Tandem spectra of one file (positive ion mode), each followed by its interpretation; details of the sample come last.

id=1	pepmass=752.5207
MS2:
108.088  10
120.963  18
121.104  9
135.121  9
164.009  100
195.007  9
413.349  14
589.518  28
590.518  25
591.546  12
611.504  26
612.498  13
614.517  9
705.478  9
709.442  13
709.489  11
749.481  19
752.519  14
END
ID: Ion formula probably C40H76NNaO8P+. Elutes at 9.3 min.
Fragment ions: m/z 752.519 C40H76NNaO8P+ precursor | m/z 705.478 C39H71NaO7P+ loss of CH5NO

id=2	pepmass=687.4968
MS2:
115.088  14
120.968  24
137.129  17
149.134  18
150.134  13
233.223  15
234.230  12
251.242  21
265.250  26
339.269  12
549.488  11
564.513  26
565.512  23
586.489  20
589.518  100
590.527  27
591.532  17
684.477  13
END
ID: Probably PA 35:2, C38H71O8P, as [M+H]+. Estimated probability 0.74. Elutes at 9.3 min.
Fragment ions: m/z 591.532 C38H71O4+ loss of HO4P | m/z 589.518 C38H69O4+ loss of H3PO4 | m/z 549.488 C35H65O4+ | m/z 149.134 C11H17+ | m/z 120.968 C2H2O4P+

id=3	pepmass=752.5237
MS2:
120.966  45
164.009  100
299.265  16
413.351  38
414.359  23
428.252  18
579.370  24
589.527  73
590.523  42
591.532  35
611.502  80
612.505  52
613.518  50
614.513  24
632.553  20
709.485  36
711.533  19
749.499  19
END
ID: Ion formula probably C42H75NO8P+. Estimated probability 0.57. Elutes at 9.3 min.
Fragment ions: m/z 709.485 C40H70O8P+ loss of C2H5N | m/z 614.513 C39H68NO4+ | m/z 613.518 C40H69O4+ | m/z 611.502 C40H67O4+ | m/z 591.532 C38H71O4+ | m/z 414.359 C24H48NO4+

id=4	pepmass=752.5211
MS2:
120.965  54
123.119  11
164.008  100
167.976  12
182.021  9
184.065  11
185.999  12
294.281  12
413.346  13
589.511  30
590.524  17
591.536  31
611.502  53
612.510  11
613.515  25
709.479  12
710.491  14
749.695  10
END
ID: Ion formula probably C40H76NNaO8P+. Elutes at 9.4 min.
Fragment ions: m/z 709.479 C38H71NaO8P+ loss of C2H5N | m/z 613.515 C38H70NaO4+ | m/z 294.281 C19H36NO+ | m/z 164.008 C2H8NNaO4P+

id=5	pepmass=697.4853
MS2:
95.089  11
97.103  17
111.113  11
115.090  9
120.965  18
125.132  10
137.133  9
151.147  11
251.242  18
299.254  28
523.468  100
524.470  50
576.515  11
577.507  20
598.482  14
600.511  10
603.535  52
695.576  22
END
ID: By mass alone: 137.133 C10H17+, 125.132 C9H17+. No confident formula. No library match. Elutes at 9.4 min.

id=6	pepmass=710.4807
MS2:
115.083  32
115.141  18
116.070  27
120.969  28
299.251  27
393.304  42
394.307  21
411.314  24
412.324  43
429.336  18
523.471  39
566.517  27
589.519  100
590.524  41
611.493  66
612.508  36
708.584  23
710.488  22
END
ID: Mass differences fit H3PO4 to 612.508. By mass alone: 116.070 C5H10NO2+. No confident formula. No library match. Elutes at 9.4 min.

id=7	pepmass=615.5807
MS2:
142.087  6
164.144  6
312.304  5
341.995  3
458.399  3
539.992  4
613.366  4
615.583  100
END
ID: Ion formula probably C38H76N2NaO2+. This ion alone may not settle the call. Estimated probability 0.67. Elutes at 9.4 min.
Fragment ions: m/z 615.583 C38H76N2NaO2+ precursor | m/z 458.399 C28H53NNaO2+ | m/z 164.144 C11H18N+ | m/z 142.087 C7H12NO2+

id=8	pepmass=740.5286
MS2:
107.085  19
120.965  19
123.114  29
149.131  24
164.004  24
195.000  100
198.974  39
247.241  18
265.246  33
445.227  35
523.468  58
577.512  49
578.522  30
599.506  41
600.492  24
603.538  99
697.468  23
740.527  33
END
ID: Ion formula probably C41H74NO10+. Estimated probability 0.55. Elutes at 9.5 min.
Fragment ions: m/z 740.527 C41H74NO10+ precursor | m/z 603.538 C39H71O4+ | m/z 599.506 C39H67O4+ | m/z 523.468 C33H63O4+ | m/z 247.241 C18H31+ | m/z 107.085 C8H11+

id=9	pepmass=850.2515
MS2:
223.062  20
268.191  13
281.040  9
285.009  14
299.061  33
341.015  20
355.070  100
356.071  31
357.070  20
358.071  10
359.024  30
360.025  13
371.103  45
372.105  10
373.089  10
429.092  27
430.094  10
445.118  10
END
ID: Likely siloxane background ion. Estimated probability 0.95. Elutes at 9.5 min.

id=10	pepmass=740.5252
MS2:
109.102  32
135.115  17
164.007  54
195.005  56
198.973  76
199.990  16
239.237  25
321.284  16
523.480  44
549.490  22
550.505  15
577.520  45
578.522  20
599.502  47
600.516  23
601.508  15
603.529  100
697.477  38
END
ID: Ion C41H75NO8P+, likely [M+H]+ of C41H74NO8P; structure open. Likely class: Glycerophospholipids. A better scan would help confirm this. Estimated probability 0.88. Elutes at 9.5 min.
Fragment ions: m/z 697.477 C39H70O8P+ loss of C2H5N | m/z 599.502 C39H67O4+ | m/z 577.520 C37H69O4+ | m/z 549.490 C35H65O4+ | m/z 239.237 C16H31O+ | m/z 195.005 C5H8O6P+ | m/z 109.102 C8H13+

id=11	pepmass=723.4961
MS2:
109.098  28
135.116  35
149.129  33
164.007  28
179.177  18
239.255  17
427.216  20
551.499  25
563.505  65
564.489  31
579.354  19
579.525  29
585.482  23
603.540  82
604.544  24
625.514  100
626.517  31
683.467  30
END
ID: Ion formula probably C41H72O8P+. This ion alone may not settle the call. Elutes at 9.7 min.

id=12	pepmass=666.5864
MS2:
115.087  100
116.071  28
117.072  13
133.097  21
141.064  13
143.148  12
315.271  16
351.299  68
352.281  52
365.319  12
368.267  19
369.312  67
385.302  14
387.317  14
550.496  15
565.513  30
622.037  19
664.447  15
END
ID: By mass alone: 116.071 C5H10NO2+, 115.087 C5H11N2O+. No confident formula. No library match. Elutes at 9.7 min.

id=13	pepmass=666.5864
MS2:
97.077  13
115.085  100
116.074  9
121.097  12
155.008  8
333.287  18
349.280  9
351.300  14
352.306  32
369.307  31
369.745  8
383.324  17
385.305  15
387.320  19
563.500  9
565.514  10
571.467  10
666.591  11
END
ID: By mass alone: 115.085 C5H11N2O+, 97.077 C5H9N2+. No confident formula. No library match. Elutes at 9.7 min.

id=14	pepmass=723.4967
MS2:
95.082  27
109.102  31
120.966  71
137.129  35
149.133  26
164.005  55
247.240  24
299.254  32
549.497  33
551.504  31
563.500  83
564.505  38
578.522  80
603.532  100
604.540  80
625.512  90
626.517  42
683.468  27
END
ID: By mass alone: 149.133 C11H17+, 109.102 C8H13+. No confident formula. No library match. Elutes at 9.7 min.

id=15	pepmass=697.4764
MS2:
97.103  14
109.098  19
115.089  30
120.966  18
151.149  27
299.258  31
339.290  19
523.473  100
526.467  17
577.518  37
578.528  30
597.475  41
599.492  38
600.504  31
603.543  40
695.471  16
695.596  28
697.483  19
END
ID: Probably PA 34:1, C37H71O8P, as [M+Na]+. Estimated probability 0.74. Elutes at 9.7 min.
Fragment ions: m/z 697.483 C37H71NaO8P+ precursor | m/z 577.518 C35H70NaO4+ | m/z 299.258 C18H35O3+

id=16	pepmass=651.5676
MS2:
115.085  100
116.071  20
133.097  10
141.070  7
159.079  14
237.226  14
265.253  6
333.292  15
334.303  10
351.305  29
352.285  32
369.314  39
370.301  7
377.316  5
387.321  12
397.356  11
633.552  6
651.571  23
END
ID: Ion C39H75N2O5+, likely [M+H]+ of C39H74N2O5; structure open. Elutes at 9.8 min.

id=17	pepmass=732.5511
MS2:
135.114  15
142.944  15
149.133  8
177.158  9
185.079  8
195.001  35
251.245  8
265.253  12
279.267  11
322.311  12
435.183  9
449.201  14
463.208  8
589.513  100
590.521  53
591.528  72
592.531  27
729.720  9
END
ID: Ion formula probably C40H79NO8P+. Likely class: Glycerophospholipids. Estimated probability 0.81. Elutes at 9.8 min.
Fragment ions: m/z 322.311 C21H40NO+ | m/z 279.267 C19H35O+ | m/z 265.253 C18H33O+ | m/z 149.133 C11H17+

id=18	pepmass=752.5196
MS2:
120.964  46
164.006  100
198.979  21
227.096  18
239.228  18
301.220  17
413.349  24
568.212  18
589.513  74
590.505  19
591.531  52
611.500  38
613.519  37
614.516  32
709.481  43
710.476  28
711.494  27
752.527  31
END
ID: Ion formula probably C40H76NNaO8P+. Likely class: Glycerophospholipids. Estimated probability 0.74. Elutes at 9.9 min.
Fragment ions: m/z 752.527 C40H76NNaO8P+ precursor | m/z 710.476 C37H70NNaO8P+ loss of C3H6 | m/z 709.481 C38H71NaO8P+ loss of C2H5N | m/z 613.519 C38H70NaO4+ | m/z 611.500 C38H68NaO4+ | m/z 198.979 C7H4O5P+

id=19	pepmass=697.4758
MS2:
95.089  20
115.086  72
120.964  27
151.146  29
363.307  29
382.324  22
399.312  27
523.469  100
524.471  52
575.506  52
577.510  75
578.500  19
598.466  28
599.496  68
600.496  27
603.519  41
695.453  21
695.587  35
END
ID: Tentatively the lipid PA 34:1 (C37H71O8P, [M+Na]+). Estimated probability 0.57. Elutes at 9.9 min.
Fragment ions: m/z 599.496 C37H68NaO4+ loss of H3PO4

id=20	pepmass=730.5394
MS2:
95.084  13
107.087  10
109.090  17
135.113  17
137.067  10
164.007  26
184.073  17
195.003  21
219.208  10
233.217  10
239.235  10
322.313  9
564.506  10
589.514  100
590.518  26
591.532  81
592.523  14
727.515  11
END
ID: Ion formula probably C40H77NO8P+. Likely class: Glycerophospholipids. Estimated probability 0.89. Elutes at 9.9 min.
Fragment ions: m/z 591.532 C38H71O4+ | m/z 239.235 C16H31O+ | m/z 184.073 C5H15NO4P+ | m/z 107.087 C8H11+

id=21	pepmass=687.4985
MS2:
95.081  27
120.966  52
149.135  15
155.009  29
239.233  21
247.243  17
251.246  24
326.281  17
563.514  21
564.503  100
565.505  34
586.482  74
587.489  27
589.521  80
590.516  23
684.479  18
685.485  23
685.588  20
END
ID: Tentatively the lipid PA 35:2 (C38H71O8P, [M+H]+). Elutes at 9.9 min.

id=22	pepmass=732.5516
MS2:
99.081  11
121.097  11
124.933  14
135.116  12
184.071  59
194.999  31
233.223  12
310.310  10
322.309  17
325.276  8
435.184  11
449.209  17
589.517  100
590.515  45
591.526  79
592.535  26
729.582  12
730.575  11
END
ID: Ion formula probably C40H79NO8P+. Likely class: Glycerophospholipids. Estimated probability 0.87. Elutes at 9.9 min.
Fragment ions: m/z 590.515 C37H68NO4+ | m/z 589.517 C38H69O4+ | m/z 322.309 C21H40NO+ | m/z 310.310 C20H40NO+ | m/z 135.116 C10H15+ | m/z 99.081 C6H11O+

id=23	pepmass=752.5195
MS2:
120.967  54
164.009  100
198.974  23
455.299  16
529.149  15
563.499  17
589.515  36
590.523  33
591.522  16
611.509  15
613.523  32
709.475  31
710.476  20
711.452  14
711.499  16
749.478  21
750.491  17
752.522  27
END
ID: Ion formula probably C40H76NNaO8P+. Elutes at 9.9 min.
Fragment ions: m/z 752.522 C40H76NNaO8P+ precursor | m/z 710.476 C37H70NNaO8P+ loss of C3H6 | m/z 709.475 C38H71NaO8P+ loss of C2H5N | m/z 164.009 C2H8NNaO4P+ | m/z 120.967 C2H2O4P+

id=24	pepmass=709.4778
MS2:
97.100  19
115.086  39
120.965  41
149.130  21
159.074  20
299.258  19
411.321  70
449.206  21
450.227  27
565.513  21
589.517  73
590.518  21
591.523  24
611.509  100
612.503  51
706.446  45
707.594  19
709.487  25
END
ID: Ion formula probably C38H71NaO8P+. Some main peaks are unassigned, so the spectrum may be mixed. Elutes at 9.9 min.

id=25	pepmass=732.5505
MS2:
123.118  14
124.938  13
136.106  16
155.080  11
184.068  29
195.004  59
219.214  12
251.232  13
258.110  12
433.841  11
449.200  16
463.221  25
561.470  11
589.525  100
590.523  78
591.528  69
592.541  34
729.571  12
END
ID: Ion formula probably C40H79NO8P+. Elutes at 9.9 min.

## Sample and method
Instrument: maXis
Run details: run type: blank; method: reverse phase C18, ESI positive, maXis Q-TOF
Study: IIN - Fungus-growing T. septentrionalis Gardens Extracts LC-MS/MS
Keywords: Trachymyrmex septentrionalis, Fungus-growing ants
